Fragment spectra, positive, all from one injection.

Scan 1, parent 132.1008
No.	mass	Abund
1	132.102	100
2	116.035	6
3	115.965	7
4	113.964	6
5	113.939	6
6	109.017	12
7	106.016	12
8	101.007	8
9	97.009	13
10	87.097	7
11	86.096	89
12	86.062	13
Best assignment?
Tentatively Leucine, CC(C)CC(N)C(=O)O or a related isomer (C6H13NO2, [M+H]+). Likely class: Carboxylic acids and derivatives. Observed at 11.2 min.
Peak assignments: 132.102: precursor; 86.096: C5H12N+
Possible structures for C6H13NO2 [M+H]+ (probability): Leucine, CC(C)CC(N)C(=O)O, p=50%; Isoleucine, CCC(C)C(N)C(=O)O, p=7%; none of these, p=43%

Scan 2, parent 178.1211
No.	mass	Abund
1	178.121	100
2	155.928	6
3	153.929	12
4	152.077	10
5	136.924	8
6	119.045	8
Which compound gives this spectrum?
Ion formula C11H16NO+; adduct and structure open. This scan alone may not settle the call. Observed at 11.1 min.

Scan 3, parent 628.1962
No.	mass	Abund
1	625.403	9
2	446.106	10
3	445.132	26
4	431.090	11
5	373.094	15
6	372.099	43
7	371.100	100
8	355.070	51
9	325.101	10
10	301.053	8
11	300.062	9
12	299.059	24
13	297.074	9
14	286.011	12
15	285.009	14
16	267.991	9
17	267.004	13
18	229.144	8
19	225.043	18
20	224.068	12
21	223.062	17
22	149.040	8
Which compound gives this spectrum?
Reads as siloxane background ion. This scan alone may not settle the call. Observed at 11.4 min.

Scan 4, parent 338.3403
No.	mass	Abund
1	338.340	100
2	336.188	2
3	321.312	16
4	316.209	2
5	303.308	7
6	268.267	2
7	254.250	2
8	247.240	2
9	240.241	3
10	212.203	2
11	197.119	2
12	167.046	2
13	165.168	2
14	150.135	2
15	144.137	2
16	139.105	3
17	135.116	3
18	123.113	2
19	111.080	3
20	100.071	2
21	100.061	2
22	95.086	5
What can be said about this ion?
Tentatively the lipid FA 22:1 amide (C22H43NO, [M+H]+). Observed at 11.5 min.

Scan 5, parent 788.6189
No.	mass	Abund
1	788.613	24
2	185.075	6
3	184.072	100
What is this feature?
Ion C44H87NO8P+, likely [M+H]+ of C44H86NO8P; structure open. Observed at 11.3 min.
Peak assignments: 788.613: precursor; 184.072: C5H15NO4P+

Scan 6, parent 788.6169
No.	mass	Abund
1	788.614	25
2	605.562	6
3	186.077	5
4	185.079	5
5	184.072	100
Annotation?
Probably PC 36:1, C44H86NO8P, as [M+H]+. Observed at 10.9 min.
Peak assignments: 788.614: precursor; 185.079: C9H13O4+; 184.072: C5H15NO4P+

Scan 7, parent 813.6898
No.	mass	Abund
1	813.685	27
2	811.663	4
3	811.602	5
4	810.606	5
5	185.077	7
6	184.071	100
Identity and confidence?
Probably SM 42:2;O2, C47H93N2O6P, as [M+H]+. This scan alone may not settle the call. Observed at 11.4 min.
Peak assignments: 813.685: precursor; 184.071: C5H15NO4P+

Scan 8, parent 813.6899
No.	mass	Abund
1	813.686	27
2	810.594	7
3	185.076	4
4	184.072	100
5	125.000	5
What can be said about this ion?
Tentatively the lipid SM 42:2;O2 (C47H93N2O6P, [M+H]+). This scan alone may not settle the call. Observed at 11.3 min.
Peak assignments: 813.686: precursor; 184.072: C5H15NO4P+; 125.000: C2H6O4P+

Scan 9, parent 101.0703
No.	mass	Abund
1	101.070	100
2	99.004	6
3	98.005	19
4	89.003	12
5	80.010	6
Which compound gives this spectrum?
Best ion formula, uncertain: C4H9N2O+. This scan alone may not settle the call. Observed at 11.5 min.

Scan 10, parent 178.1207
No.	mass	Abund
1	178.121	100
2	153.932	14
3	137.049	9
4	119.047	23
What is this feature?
Ion formula C11H16NO+; adduct and structure open. This scan alone may not settle the call. Observed at 11.1 min.
Peak assignments: 178.121: precursor; 119.047: C8H7O+

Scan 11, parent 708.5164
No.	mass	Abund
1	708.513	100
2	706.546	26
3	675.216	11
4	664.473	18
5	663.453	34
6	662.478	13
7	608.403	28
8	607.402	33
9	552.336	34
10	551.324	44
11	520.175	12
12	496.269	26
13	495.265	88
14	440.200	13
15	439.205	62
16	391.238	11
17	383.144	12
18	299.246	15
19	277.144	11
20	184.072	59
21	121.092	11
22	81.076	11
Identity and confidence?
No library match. No formula scored well. Mass differences fit C2H7N to 663.453, C2H6O to 662.478. Observed at 11.3 min.

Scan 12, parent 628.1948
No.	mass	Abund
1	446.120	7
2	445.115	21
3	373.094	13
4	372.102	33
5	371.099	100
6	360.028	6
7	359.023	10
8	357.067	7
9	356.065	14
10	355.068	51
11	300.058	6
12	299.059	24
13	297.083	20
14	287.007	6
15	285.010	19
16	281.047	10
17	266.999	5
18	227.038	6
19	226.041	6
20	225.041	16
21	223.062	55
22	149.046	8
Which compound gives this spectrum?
Reads as siloxane background ion. Observed at 11.3 min.

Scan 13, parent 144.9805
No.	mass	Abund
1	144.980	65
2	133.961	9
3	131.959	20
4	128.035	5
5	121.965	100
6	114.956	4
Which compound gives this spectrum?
Reads as inorganic or metal-containing ion. Observed at 11.1 min.

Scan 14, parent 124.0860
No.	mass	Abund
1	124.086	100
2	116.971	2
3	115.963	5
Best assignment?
Best ion formula, uncertain: C6H10N3+. This scan alone may not settle the call. Observed at 10.9 min.

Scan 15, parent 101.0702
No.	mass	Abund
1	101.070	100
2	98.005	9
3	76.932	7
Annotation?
Best ion formula, uncertain: C4H9N2O+. This scan alone may not settle the call. Observed at 11.6 min.

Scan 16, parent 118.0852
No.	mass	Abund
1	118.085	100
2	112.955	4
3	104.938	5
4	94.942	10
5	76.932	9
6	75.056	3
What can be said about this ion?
Best ion formula, uncertain: C5H12NO2+. This scan alone may not settle the call. Observed at 10.7 min.

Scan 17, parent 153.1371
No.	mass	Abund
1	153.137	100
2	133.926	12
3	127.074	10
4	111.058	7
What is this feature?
Best ion formula, uncertain: C9H17N2+. This scan alone may not settle the call. Observed at 10.9 min.

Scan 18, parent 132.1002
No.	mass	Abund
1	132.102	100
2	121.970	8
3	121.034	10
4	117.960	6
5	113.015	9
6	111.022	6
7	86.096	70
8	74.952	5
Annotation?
Ion C6H14NO2+, likely [M+H]+ of C6H13NO2; structure open. This scan alone may not settle the call. Observed at 11.1 min.
Peak assignments: 132.102: precursor; 86.096: C5H12N+
Possible structures for C6H13NO2 [M+H]+ (probability): Isoleucine, CCC(C)C(N)C(=O)O, p=30%; Leucine, CC(C)CC(N)C(=O)O, p=4%; none of these, p=66%

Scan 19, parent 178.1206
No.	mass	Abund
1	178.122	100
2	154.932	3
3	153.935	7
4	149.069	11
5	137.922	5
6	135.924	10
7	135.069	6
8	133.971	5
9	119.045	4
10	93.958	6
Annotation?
Ion formula C11H16NO+; adduct and structure open. This scan alone may not settle the call. Observed at 11.1 min.

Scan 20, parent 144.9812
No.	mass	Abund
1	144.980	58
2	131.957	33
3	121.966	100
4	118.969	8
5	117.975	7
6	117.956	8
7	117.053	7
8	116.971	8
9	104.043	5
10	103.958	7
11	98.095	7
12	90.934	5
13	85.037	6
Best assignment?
Reads as inorganic or metal-containing ion. This scan alone may not settle the call. Observed at 11.1 min.

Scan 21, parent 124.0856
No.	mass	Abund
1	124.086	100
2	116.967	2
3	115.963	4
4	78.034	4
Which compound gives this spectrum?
Best ion formula, uncertain: C6H10N3+. This scan alone may not settle the call. Observed at 10.9 min.

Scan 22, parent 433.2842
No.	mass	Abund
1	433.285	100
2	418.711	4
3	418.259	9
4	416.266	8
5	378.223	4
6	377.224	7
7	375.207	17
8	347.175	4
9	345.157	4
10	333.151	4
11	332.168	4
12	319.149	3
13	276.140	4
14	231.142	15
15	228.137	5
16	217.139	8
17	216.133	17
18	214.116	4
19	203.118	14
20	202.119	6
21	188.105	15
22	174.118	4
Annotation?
Best ion formula, uncertain: C28H37N2O2+. This scan alone may not settle the call. Observed at 10.9 min.

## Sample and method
Organism: Mus musculus
Acquired on: maXis
Strain: C57Bl/6
Extract: ethanol-water (9:1)
Treatment: normal chow diet
Material: feces
Time: 6 months
Genotype: wild type
Method: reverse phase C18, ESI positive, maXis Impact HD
Antibiotics: none
Project: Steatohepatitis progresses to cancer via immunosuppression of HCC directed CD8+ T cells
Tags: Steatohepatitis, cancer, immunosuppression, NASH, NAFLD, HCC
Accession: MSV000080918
